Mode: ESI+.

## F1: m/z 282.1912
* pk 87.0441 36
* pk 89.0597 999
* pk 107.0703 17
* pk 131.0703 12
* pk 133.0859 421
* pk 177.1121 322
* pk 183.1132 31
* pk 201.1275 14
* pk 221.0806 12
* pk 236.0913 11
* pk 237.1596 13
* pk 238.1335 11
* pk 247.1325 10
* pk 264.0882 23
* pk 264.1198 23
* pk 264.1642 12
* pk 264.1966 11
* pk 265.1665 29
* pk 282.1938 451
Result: Fragments: 177.1121 C8H17O4+, 133.0859 C6H13O3+, 89.0597 C4H9O2+. [M+NH4]+ of C12H24O6, probably 18-Crown-6, C1COCCOCCOCCOCCOCCO1. tR 216 s.
Chance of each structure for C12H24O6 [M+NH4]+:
0.79 18-Crown-6, C1COCCOCCOCCOCCOCCO1
0.21 none of these

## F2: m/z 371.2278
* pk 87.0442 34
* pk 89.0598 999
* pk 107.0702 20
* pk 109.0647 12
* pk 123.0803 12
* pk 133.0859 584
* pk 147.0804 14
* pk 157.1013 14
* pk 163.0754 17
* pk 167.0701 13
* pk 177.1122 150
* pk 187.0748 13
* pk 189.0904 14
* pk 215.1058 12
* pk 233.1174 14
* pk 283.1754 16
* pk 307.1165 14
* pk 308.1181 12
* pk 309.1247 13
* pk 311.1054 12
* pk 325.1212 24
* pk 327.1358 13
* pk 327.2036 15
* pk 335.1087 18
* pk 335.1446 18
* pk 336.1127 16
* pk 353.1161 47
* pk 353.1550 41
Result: Main product ions: 177.1122 C8H17O4+, 133.0859 C6H13O3+, 89.0598 C4H9O2+. [M+H]+ of C16H34O9, probably Octaethylene glycol, OCCOCCOCCOCCOCCOCCOCCOCCO. tR 216 s.
Chance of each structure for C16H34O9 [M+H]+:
0.90 Octaethylene glycol, OCCOCCOCCOCCOCCOCCOCCOCCO
0.10 none of these

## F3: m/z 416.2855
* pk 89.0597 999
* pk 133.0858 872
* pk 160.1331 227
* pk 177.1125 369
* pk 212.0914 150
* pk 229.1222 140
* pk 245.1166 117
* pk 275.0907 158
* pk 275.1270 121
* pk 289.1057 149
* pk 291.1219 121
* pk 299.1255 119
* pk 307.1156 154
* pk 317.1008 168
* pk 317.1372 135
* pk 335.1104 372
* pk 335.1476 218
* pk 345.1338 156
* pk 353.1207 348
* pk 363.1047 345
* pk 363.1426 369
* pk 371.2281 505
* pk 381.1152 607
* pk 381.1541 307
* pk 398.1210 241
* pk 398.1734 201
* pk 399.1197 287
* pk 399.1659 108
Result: Neutral losses: C2H7N to 371.2281. Fragments: 371.2281 C16H35O9+, 212.0914 C10H14NO4+, 177.1125 C8H17O4+, 160.1331 C8H18NO2+, 133.0858 C6H13O3+, 89.0597 C4H9O2+. The ion is C18H42NO9+. tR 217 s.

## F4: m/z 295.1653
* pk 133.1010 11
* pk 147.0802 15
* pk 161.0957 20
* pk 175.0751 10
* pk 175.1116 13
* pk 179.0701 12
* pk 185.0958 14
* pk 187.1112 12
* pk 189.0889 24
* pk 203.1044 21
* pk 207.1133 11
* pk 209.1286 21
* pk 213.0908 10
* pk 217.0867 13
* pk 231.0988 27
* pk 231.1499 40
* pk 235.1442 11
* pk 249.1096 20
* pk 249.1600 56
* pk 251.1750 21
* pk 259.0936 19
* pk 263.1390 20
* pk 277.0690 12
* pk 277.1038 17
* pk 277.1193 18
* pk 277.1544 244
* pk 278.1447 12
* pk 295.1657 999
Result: Neutral losses: H2O to 277.1544, CH2O2 to 249.1600, CH2O2 + H2O to 231.1499. Fragment formulas: 277.1544 C15H21N2O3+, 251.1750 C14H23N2O2+, 249.1600 C14H21N2O2+, 231.1499 C14H19N2O+, 209.1286 C11H17N2O2+, 161.0957 C11H13O+. Likely formula C15H22N2O4 ([M+H]+, ion C15H23N2O4+). tR 218 s.

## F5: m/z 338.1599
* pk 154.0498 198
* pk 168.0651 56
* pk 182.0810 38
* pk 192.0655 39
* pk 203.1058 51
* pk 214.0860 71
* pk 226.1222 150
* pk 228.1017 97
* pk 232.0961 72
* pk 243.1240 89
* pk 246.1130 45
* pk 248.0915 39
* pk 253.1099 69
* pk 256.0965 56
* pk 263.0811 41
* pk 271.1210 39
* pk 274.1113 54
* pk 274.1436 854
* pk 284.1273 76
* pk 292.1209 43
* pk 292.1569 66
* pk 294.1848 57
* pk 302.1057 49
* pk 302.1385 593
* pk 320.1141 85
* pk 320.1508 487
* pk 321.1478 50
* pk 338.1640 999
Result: Neutral losses: 2 H2O to 302.1385, CH2O2 + H2O to 274.1436. Low-mass fragments fit 168.0651 C8H10NO3+, 154.0498 C7H8NO3+. No confident formula. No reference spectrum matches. tR 218 s.

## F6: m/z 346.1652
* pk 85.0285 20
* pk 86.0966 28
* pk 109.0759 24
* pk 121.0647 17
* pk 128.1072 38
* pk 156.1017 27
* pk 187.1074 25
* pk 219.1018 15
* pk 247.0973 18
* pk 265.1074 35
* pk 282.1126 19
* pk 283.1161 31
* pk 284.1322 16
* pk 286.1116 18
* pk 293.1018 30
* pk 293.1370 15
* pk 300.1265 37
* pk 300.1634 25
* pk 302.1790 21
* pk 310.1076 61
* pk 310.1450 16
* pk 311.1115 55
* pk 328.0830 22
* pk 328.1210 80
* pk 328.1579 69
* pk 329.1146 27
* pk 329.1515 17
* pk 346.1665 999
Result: Neutral losses: 2 H2O to 310.1450. Low-mass fragments fit 156.1017 C8H14NO2+, 128.1072 C7H14NO+, 109.0759 C6H9N2+, 86.0966 C5H12N+, 85.0285 C4H5O2+. Possible markers: 86.0966 (leucine or isoleucine immonium). No confident formula. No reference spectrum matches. tR 220 s.

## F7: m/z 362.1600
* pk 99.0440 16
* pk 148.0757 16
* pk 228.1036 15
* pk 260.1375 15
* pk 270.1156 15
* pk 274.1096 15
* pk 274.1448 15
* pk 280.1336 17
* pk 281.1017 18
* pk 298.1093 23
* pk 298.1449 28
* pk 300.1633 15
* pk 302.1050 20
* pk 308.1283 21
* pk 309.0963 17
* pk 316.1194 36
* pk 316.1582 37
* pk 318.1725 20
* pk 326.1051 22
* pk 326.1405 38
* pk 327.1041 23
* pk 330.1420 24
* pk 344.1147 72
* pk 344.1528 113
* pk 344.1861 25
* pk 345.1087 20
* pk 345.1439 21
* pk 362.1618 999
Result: Neutral losses: 3 H2O to 308.1283, CH2O2 + H2O to 298.1449. Peaks explained: 308.1283 C19H18NO3+, 281.1017 C14H17O6+, 280.1336 C18H18NO2+, 148.0757 C9H10NO+, 99.0440 C5H7O2+. Ion formula probably C19H24NO6+. tR 220 s.

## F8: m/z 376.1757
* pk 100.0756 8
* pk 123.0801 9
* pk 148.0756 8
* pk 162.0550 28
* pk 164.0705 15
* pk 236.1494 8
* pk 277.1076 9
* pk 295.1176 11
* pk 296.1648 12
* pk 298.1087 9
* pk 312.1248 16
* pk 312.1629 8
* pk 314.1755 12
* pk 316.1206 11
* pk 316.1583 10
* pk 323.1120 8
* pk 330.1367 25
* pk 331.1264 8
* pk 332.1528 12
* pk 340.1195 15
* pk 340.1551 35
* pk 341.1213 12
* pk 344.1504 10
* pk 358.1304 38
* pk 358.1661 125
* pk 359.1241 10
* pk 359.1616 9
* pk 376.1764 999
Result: Neutral losses: 2 H2O to 340.1551. Fragment formulas: 340.1551 C20H22NO4+, 314.1755 C19H24NO3+, 296.1648 C19H22NO2+, 295.1176 C15H19O6+, 164.0705 C9H10NO2+, 162.0550 C9H8NO2+. Ion formula probably C20H26NO6+. tR 221 s.

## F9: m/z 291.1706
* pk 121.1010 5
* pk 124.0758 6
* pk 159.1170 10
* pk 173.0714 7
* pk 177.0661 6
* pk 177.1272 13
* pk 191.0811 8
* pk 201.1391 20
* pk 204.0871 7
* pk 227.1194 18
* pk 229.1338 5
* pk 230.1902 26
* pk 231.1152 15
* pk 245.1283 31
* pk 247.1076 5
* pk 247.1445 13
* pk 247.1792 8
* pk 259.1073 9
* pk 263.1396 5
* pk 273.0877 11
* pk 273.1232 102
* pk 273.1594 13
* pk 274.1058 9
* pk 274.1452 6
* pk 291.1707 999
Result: Neutral losses: H2O to 273.1594, C2H6O to 245.1283. Ion formula probably C16H23N2O3+. Another ion of the same compound would help confirm this. tR 224 s.

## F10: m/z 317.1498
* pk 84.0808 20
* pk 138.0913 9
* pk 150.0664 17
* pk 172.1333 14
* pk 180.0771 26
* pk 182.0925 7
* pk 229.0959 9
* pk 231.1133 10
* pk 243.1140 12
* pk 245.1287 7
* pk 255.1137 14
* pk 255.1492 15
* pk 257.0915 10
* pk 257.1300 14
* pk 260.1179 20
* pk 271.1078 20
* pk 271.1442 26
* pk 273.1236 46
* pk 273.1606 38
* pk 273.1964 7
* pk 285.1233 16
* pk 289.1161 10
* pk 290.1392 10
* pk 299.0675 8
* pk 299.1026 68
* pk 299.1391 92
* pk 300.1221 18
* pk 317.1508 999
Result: Neutral losses: H2O to 299.1391, CO2 to 273.1606, CH2O2 to 271.1442, C2H6O to 271.1078. The ion is C17H21N2O4+. This scan alone may not settle the call. tR 224 s.

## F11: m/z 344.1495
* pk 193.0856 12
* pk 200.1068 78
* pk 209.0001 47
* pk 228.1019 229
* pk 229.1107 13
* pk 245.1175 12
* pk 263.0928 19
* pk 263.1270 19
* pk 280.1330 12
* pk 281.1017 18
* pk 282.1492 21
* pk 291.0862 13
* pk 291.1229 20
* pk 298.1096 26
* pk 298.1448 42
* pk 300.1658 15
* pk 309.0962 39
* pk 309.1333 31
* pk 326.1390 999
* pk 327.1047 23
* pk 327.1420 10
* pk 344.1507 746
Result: Neutral losses: H2O to 326.1390. Fragment formulas: 326.1390 C19H20NO4+, 228.1019 C14H14NO2+. Ion formula probably C19H22NO5+. tR 226 s.

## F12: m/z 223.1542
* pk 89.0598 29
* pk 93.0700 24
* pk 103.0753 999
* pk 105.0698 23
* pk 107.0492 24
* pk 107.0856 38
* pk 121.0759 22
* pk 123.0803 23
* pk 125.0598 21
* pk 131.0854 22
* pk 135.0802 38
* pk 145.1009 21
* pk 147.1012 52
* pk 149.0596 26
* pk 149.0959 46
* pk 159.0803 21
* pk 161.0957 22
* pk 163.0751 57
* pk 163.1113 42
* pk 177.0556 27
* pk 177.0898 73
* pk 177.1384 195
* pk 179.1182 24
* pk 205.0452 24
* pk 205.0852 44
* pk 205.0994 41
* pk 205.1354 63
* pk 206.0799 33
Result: Peaks explained: 147.1012 C7H15O3+, 103.0753 C5H11O2+. Tentatively Tetraglyme, COCCOCCOCCOCCOC or a related isomer (C10H22O5, [M+H]+). tR 226 s.
Chance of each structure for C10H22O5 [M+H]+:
0.28 Tetraglyme, COCCOCCOCCOCCOC
0.72 none of these

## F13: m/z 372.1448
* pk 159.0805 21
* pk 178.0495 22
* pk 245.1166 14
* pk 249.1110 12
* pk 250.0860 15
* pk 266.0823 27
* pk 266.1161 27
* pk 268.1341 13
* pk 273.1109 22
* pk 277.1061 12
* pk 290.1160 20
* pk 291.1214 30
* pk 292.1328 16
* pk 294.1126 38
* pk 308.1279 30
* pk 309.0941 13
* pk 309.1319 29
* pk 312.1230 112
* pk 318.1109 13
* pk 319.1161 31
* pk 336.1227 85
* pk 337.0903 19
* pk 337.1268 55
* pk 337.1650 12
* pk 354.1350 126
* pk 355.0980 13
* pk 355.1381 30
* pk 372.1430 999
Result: Neutral losses: H2O to 354.1350, 2 H2O to 336.1227, C2H4O2 to 312.1230, CH2O2 + H2O to 308.1279. Main product ions: 336.1227 C20H18NO4+, 312.1230 C18H18NO4+, 294.1126 C18H16NO3+. Likely formula C20H21NO6 ([M+H]+, ion C20H22NO6+). tR 227 s.

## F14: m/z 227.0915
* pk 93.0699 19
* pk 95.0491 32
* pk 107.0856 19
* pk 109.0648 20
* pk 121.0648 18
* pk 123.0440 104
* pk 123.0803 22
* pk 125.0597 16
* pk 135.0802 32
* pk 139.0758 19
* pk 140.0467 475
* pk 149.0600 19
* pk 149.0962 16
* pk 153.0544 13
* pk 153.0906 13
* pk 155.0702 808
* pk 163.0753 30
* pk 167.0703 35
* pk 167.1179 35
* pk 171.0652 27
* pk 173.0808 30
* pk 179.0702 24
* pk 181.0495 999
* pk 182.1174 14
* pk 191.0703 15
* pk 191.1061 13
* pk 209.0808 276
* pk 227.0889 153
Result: Neutral losses: H2O to 209.0808, C2H6O to 181.0495. Main product ions: 209.0808 C11H13O4+, 181.0495 C9H9O4+, 155.0702 C8H11O3+, 123.0440 C7H7O2+. Tentatively COc1cc(C(=O)CCO)cc(OC)c1O or a related isomer (C11H14O5, [M+H]+). tR 227 s.
Chance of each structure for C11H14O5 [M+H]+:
0.40 COc1cc(C(=O)CCO)cc(OC)c1O
0.60 none of these

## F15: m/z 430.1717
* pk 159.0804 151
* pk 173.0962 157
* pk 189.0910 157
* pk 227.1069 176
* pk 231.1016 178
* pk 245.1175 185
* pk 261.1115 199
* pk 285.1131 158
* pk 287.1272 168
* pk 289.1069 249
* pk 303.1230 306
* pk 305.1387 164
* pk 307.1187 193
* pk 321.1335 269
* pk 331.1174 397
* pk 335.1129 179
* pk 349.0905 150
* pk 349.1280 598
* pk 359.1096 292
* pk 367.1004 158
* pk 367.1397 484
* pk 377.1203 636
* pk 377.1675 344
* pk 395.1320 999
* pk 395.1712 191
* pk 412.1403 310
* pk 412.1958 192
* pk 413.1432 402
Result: Fragments: 413.1432 C19H25O10+, 367.1397 C18H23O8+, 349.1280 C18H21O7+, 331.1174 C18H19O6+. The ion is C19H28NO10+. tR 228 s.

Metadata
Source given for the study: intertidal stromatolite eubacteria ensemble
Acquired on: Q Exactive
Site: S1
Method: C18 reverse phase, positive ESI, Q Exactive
Setting: stromatolite barrage pool
Material: pool water (dissolved organic matter)
Data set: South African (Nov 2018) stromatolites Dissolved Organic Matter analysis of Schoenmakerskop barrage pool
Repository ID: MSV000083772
